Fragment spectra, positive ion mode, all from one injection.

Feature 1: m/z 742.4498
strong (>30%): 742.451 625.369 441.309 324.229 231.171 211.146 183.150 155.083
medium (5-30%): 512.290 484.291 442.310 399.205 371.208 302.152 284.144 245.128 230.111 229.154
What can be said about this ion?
[M+H]+ of C38H59N7O8; a weak lead is CCC(C)C(NC(=O)C(NC(=O)C1CCCN1C(=O)C(Cc1ccccc1)NC(=O)C1CCCN1C(=O)CN)C(C)CC)C(=O)NC(C(=O)O)C(C)C or something close to it. It comes off at 5.2 min.
Possible structures for C38H59N7O8 [M+H]+ (probability): CCC(C)C(NC(=O)C(NC(=O)C1CCCN1C(=O)C(Cc1ccccc1)NC(=O)C1CCCN1C(=O)CN)C(C)CC)C(=O)NC(C(=O)O)C(C)C: 42% | CCC(C)C(NC(=O)C1CCCN1C(=O)C(Cc1ccccc1)NC(=O)C1CCCN1C(=O)CN)C(=O)NC(CC(C)C)C(=O)NC(C(=O)O)C(C)C: 12% | not listed: 46%
Peak formulas, by exact mass: 742.451 = C38H60N7O8+ (precursor) | 512.290 = C25H42N3O8+ | 399.205 = C26H27N2O2+ | 245.128 = C14H17N2O2+ | 231.171 = C11H23N2O3+ | 230.111 = C9H16N3O4+ | 229.154 = C11H21N2O3+ | 211.146 = C16H19+

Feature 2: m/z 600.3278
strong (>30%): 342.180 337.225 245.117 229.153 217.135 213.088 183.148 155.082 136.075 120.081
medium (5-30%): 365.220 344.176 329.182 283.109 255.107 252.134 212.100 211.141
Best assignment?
Small ions: 120.081 C8H10N+. Commonly read as 120.081 (phenylalanine immonium), though other structures fit. It comes off at 5.2 min.

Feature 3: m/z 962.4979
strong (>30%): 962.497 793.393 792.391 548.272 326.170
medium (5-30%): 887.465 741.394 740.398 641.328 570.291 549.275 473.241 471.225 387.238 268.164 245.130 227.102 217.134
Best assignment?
C48H68N9O12+; most likely C48H67N9O12 as [M+H]+. No structure assigned. Likely class: Carboxylic acids and derivatives. It comes off at 5.0 min.
Possible structures for C48H67N9O12 [M+H]+ (probability): CC(NC(=O)C(N)C(C)C)C(=O)N1CCCC1C(=O)NC(Cc1ccccc1)C(=O)N1CCCC1C(=O)NC(CCC(=O)O)C(=O)NC(C(=O)NC(Cc1ccccc1)C(=O)NCC(=O)O)C(C)C (in silico): 14% | not listed: 86%
Peak formulas, by exact mass: 962.497 = C48H68N9O12+ (precursor) | 887.465 = C46H63N8O10+ (C2H5NO2 lost) | 268.164 = C13H22N3O3+ | 217.134 = C13H17N2O+

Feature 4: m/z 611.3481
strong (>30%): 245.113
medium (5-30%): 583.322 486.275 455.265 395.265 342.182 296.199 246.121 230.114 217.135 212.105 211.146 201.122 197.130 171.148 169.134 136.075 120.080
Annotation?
Small ions: 169.134 C9H17N2O+, 120.080 C8H10N+. It comes off at 5.2 min.

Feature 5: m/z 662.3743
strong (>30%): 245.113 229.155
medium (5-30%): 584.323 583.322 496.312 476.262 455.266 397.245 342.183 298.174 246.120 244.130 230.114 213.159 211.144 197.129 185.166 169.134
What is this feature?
Neutral losses: C6H6 to 584.323. Small ions: 169.134 C9H17N2O+. It comes off at 5.2 min.

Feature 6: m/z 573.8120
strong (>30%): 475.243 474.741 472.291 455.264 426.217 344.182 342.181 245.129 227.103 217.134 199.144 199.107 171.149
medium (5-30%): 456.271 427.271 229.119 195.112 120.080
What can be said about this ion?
No confident match or formula. It comes off at 5.0 min.

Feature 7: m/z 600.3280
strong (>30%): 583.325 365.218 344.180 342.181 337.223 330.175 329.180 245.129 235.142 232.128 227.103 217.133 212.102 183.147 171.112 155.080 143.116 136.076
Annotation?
No annotation. It comes off at 5.1 min.

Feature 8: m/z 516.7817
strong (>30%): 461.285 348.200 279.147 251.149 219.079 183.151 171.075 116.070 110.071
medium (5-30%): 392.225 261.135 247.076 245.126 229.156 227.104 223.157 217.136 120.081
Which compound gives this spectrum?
Small ions: 120.081 C8H10N+, 116.070 C5H10NO2+. Commonly read as 120.081 (phenylalanine immonium), though other structures fit. It comes off at 5.0 min.

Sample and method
Species: Staphylococcus aureus
Mass spectrometer: impact
Medium: CA-MHB
Strain: LAC
Time: 1.0 h
Method: positive polarity, MS2
Data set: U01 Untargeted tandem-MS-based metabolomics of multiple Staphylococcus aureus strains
